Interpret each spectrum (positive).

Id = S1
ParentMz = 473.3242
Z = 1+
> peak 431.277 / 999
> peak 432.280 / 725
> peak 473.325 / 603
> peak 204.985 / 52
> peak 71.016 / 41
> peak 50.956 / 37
Best ion formula, uncertain: C27H46NaO5+. Observed at 4.5 min.
Peak assignments: 431.277 = C24H40NaO5+ loss of C3H6; 473.325 = C27H46NaO5+ precursor
Possible structures for C27H46O5 [M+Na]+ (probability): CC(C)OC(=O)CCC(C)C1CCC2C3C(O)CC4CC(O)CCC4(C)C3CC(O)C12C, p=0.33; other, p=0.67

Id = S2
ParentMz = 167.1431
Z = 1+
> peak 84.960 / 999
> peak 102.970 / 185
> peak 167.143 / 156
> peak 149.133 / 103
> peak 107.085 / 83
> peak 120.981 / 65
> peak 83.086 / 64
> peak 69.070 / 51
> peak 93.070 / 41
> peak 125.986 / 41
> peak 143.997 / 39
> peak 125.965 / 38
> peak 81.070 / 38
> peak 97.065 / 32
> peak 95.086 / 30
The ion is C11H19O+. Much of the strong signal is not assigned to this ion. Observed at 4.5 min.

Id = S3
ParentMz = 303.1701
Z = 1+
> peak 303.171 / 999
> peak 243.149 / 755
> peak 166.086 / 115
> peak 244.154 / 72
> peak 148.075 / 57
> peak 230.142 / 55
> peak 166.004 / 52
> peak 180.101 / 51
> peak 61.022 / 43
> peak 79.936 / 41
Tentatively CCC1=C(C)C(=O)NC1=Cc1[nH]c(C)c(CCC(=O)O)c1C or a related isomer (C17H22N2O3, [M+H]+). Class: Tetrapyrroles and derivatives. Observed at 4.6 min.
Peak assignments: 148.075 = C9H10NO+ loss of C8H13NO2; 166.086 = C9H12NO2+ loss of C8H11NO; 180.101 = C10H14NO2+ loss of C7H9NO; 243.149 = C15H19N2O+ loss of C2H4O2; 303.171 = C17H23N2O3+ precursor
Possible structures for C17H22N2O3 [M+H]+ (probability): CCC1=C(C)C(=O)NC1=Cc1[nH]c(C)c(CCC(=O)O)c1C, p=0.29; CCC1=C(CC)C(=Cc2[nH]cc(CCC(=O)O)c2C)NC1=O, p=0.05; CCC1=C(C)C(=O)NC1=Cc1cc(C)c(CCCC(=O)O)[nH]1, p=0.04; other, p=0.62

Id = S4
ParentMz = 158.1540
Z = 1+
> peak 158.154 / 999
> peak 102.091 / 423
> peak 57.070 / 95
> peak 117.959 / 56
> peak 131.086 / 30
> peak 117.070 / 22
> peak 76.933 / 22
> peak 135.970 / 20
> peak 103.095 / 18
Likely formula C9H19NO ([M+H]+, ion C9H20NO+). This scan alone may not settle the call. Observed at 4.6 min.
Peak assignments: 57.070 = C4H9+ loss of C5H11NO; 102.091 = C5H12NO+ loss of C4H8; 158.154 = C9H20NO+ precursor

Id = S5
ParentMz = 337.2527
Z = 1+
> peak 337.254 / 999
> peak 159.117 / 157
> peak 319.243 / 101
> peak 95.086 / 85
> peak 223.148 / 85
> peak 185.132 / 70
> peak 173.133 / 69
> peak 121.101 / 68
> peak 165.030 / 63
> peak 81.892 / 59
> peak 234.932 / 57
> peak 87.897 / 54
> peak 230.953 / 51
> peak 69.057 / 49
Best ion formula, uncertain: C24H33O+. Observed at 4.7 min.
Peak assignments: 95.086 = C7H11+; 121.101 = C9H13+; 159.117 = C12H15+ loss of C12H18O; 173.133 = C13H17+ loss of C11H16O; 185.132 = C14H17+ loss of C10H16O; 223.148 = C17H19+ loss of C7H14O; 319.243 = C24H31+ loss of H2O; 337.254 = C24H33O+ precursor
Possible structures for C24H32O [M+H]+ (probability): 4-benzyl-2-butyl-3,5,5-tris(prop-2-enyl)-2H-furan, C=CCC1=C(Cc2ccccc2)C(CC=C)(CC=C)OC1CCCC, p=0.10; C=C=C(CC(C)C=CC(=O)C1=CCCC=C1)C1C(C)C=CCC1(C)C, p=0.09; C=CC1CC2=CC(=O)CCC2C2CCC3(C)C(C=CC)C(=C)CC3C12, p=0.07; other, p=0.74

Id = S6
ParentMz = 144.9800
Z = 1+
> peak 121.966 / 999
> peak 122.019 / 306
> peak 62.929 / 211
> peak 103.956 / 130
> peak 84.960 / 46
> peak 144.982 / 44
Likely inorganic or metal-containing ion. Observed at 4.8 min.

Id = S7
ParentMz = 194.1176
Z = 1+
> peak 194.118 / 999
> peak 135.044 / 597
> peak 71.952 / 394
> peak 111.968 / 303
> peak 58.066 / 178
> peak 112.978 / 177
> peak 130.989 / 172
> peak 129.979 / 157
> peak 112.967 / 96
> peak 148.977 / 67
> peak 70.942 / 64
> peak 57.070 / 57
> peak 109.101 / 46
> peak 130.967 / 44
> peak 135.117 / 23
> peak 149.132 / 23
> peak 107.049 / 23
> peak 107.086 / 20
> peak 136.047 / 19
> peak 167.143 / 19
Likely formula C11H16NO2 ([M]+, ion C11H16NO2+). Observed at 4.8 min.

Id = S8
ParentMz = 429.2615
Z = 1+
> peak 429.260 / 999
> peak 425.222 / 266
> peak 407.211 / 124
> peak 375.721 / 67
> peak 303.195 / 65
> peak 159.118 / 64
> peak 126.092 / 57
Best ion formula, uncertain: C24H38NaO5+. This scan alone may not settle the call. Observed at 4.8 min.

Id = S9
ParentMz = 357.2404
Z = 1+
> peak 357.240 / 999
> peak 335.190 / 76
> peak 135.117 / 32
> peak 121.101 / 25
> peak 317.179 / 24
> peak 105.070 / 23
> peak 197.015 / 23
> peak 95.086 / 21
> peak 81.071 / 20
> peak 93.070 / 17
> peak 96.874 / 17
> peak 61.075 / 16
Best ion formula, uncertain: C21H34NaO3+. This scan alone may not settle the call. Observed at 4.8 min.

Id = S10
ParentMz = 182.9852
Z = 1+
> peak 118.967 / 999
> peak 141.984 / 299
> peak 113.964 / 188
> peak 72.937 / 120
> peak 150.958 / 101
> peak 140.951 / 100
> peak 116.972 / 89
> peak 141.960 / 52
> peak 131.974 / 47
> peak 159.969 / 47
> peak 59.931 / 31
Likely inorganic or metal-containing ion. Observed at 4.9 min.

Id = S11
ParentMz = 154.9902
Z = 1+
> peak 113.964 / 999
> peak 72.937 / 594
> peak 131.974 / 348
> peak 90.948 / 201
Likely inorganic or metal-containing ion. Observed at 4.9 min.

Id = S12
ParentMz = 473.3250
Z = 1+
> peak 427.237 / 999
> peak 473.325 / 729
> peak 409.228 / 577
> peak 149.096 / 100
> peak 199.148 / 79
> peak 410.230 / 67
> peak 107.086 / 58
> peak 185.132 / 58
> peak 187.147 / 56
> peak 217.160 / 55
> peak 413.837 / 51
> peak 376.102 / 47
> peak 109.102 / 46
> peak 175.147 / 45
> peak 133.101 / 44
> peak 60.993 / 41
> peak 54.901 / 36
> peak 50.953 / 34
Best ion formula, uncertain: C29H45O5+. This scan alone may not settle the call. Much of the strong signal is not assigned to this ion. Observed at 4.9 min.

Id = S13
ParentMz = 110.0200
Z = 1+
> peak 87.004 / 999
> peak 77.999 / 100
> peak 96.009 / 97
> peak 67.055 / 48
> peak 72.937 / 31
Probably not a sample metabolite as such: magnesium adduct ion, MgC2H4N3O+. This scan alone may not settle the call. Observed at 5.0 min.

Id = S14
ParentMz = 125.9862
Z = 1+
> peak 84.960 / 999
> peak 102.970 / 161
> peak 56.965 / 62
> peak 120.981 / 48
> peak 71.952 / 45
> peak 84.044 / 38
Probably not a sample metabolite as such: calcium adduct ion, CaC3H4NO2+. Observed at 5.1 min.

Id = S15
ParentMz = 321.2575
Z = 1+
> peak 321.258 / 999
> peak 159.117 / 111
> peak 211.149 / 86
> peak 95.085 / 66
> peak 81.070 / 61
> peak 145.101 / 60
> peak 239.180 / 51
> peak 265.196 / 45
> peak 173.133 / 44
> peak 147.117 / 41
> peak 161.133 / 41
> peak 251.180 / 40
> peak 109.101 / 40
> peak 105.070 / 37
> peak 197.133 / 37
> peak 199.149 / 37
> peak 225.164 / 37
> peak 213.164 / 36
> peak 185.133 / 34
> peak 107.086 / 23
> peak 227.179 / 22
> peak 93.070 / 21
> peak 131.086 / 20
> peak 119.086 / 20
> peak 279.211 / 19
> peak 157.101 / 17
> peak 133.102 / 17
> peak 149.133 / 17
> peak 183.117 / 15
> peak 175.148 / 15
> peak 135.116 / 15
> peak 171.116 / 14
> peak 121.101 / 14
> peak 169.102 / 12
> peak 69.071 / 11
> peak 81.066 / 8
Best ion formula, uncertain: C24H33+. Observed at 5.1 min.
Peak assignments: 69.071 = C5H9+; 81.070 = C6H9+; 93.070 = C7H9+; 95.085 = C7H11+; 105.070 = C8H9+; 107.086 = C8H11+; 109.101 = C8H13+; 119.086 = C9H11+; 121.101 = C9H13+; 131.086 = C10H11+ loss of C14H22; 133.102 = C10H13+ loss of C14H20; 135.116 = C10H15+ loss of C14H18; 145.101 = C11H13+ loss of C13H20; 147.117 = C11H15+ loss of C13H18; 149.133 = C11H17+ loss of C13H16; 157.101 = C12H13+ loss of C12H20; 159.117 = C12H15+ loss of C12H18; 161.133 = C12H17+ loss of C12H16; 169.102 = C13H13+ loss of C11H20; 171.116 = C13H15+ loss of C11H18; 173.133 = C13H17+ loss of C11H16; 175.148 = C13H19+ loss of C11H14; 183.117 = C14H15+ loss of C10H18; 185.133 = C14H17+ loss of C10H16; 197.133 = C15H17+ loss of C9H16; 199.149 = C15H19+ loss of C9H14; 211.149 = C16H19+ loss of C8H14; 213.164 = C16H21+ loss of C8H12; 225.164 = C17H21+ loss of C7H12; 227.179 = C17H23+ loss of C7H10; 239.180 = C18H23+ loss of C6H10; 251.180 = C19H23+ loss of C5H10; 265.196 = C20H25+ loss of C4H8; 279.211 = C21H27+ loss of C3H6; 321.258 = C24H33+ precursor
Possible structures for C24H36O2 [M+H-2H2O]+ (probability): CC12CCC(O)CC1=CC(O)C1C2CCC2(C)C(C3=CCCC3)CCC12, p=0.30; CC#CC(C)(O)C1CCC2C3CC=C4CC(O)CCC4(C)C3CCC21C, p=0.07; CC12CCC(C3=CCCC3)CC1=CC(O)C1C2CCC2(C)C(O)CCC12, p=0.07; C=CCC1(O)CC2C3CC=C4CC(O)CCC4(C)C3CCC2(C)C1=CC, p=0.04; other, p=0.52

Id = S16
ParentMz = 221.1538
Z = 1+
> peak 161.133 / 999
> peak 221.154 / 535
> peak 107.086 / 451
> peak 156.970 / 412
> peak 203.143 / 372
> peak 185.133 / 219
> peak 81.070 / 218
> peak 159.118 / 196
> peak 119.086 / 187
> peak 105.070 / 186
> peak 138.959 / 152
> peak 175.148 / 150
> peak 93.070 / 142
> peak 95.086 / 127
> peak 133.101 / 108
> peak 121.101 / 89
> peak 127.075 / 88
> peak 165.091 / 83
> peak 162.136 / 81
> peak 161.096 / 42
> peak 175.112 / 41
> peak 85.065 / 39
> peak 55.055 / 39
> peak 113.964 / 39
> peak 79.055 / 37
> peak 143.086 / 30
Likely formula C14H20O2 ([M+H]+, ion C14H21O2+). Observed at 5.2 min.
Peak assignments: 81.070 = C6H9+ loss of C8H12O2; 93.070 = C7H9+ loss of C7H12O2; 95.086 = C7H11+ loss of C7H10O2; 105.070 = C8H9+ loss of C6H12O2; 107.086 = C8H11+ loss of C6H10O2; 119.086 = C9H11+ loss of C5H10O2; 121.101 = C9H13+ loss of C5H8O2; 127.075 = C7H11O2+ loss of C7H10; 133.101 = C10H13+ loss of C4H8O2; 159.118 = C12H15+ loss of C2H6O2; 161.096 = C11H13O+ loss of C3H8O; 161.133 = C12H17+ loss of C2H4O2; 165.091 = C10H13O2+ loss of C4H8; 175.112 = C12H15O+ loss of C2H6O; 175.148 = C13H19+ loss of CH2O2; 185.133 = C14H17+ loss of 2 H2O; 203.143 = C14H19O+ loss of H2O; 221.154 = C14H21O2+ precursor

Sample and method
Species: Rattus norvegicus
Acquired on: Q Exactive
Preparation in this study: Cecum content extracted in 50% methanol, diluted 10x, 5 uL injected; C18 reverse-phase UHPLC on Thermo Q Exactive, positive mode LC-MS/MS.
This injection: setting: site NY; extract: 50% MeOH; method: C18 reverse phase, positive mode, Q Exactive; material: cecum
Data set: CMI - SEED - Cecum Metabolomics
MassIVE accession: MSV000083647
